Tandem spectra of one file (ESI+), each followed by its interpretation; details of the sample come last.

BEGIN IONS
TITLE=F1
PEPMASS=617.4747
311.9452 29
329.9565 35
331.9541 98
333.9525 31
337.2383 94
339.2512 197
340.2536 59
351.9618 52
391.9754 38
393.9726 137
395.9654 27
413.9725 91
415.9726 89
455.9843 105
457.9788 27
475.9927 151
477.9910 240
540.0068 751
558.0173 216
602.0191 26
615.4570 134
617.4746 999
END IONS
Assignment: Ion formula probably C36H66NaO6+. This scan alone may not settle the call. Much of the strong signal is not assigned to this ion. It comes off at 9.5 min.

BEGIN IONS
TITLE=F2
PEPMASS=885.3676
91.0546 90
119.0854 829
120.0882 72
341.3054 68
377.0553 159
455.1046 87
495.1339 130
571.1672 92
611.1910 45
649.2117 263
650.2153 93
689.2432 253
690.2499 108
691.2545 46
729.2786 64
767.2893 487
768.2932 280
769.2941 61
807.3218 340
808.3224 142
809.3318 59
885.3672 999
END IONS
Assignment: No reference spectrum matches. No confident formula. Neutral losses: C6H6 to 807.3218. By mass alone: 119.0854 C9H11+, 91.0546 C7H7+. It comes off at 9.6 min.

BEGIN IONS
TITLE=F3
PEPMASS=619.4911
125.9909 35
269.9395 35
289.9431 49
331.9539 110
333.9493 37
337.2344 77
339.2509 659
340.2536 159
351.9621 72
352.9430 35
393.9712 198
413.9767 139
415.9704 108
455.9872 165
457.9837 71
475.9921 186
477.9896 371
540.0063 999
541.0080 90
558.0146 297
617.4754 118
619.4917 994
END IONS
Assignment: Ion formula probably C36H68NaO6+. Another ion of the same compound would help confirm this. Much of the strong signal is not assigned to this ion. It comes off at 9.8 min.

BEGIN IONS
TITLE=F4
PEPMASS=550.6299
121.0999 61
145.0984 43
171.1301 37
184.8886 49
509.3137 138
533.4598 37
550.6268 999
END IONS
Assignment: Ion formula probably C38H80N+. This scan alone may not settle the call. It comes off at 9.9 min.

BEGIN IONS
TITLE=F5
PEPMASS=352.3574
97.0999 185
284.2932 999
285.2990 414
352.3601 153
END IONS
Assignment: Ion formula probably C23H46NO+. It comes off at 10.0 min.

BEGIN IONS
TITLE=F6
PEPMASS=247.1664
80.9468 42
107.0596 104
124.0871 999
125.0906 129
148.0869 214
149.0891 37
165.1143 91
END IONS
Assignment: Ion formula probably C12H19N6+. (p = 0.74). It comes off at 10.0 min.
Fragment ions: m/z 107.0596 C6H7N2+ (C6H12N4 lost); m/z 124.0871 C6H10N3+ (C6H9N3 lost); m/z 148.0869 C8H10N3+ (C4H9N3 lost)

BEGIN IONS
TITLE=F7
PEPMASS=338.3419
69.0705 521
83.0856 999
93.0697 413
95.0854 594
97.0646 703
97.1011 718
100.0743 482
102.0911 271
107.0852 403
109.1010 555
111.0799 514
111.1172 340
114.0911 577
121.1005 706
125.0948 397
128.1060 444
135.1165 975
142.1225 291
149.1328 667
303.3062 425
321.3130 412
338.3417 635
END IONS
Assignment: C22H44NO+; most likely C22H43NO as [M+H]+. No structure assigned. Likely class: Fatty Acyls. (p = 0.95). It comes off at 10.2 min.
Fragment ions: m/z 69.0705 C5H9+; m/z 83.0856 C6H11+; m/z 93.0697 C7H9+; m/z 95.0854 C7H11+; m/z 97.0646 C6H9O+; m/z 97.1011 C7H13+; m/z 102.0911 C5H12NO+; m/z 107.0852 C8H11+; m/z 109.1010 C8H13+; m/z 111.0799 C7H11O+; m/z 111.1172 C8H15+; m/z 114.0911 C6H12NO+; m/z 121.1005 C9H13+; m/z 128.1060 C7H14NO+; m/z 135.1165 C10H15+; m/z 142.1225 C8H16NO+ (C14H28 lost); m/z 149.1328 C11H17+ (C11H27NO lost); m/z 338.3417 C22H44NO+ (precursor)

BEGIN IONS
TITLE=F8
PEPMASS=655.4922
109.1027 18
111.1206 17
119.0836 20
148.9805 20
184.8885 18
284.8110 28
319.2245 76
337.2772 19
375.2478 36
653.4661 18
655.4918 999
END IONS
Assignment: Ion formula probably C39H68NaO6+. It comes off at 10.3 min.

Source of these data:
Source: Homo sapiens
Acquired on: maXis
This injection: clinical group: HIV+, Never MDD; aids status: non-AIDS; material: blood plasma
Dataset: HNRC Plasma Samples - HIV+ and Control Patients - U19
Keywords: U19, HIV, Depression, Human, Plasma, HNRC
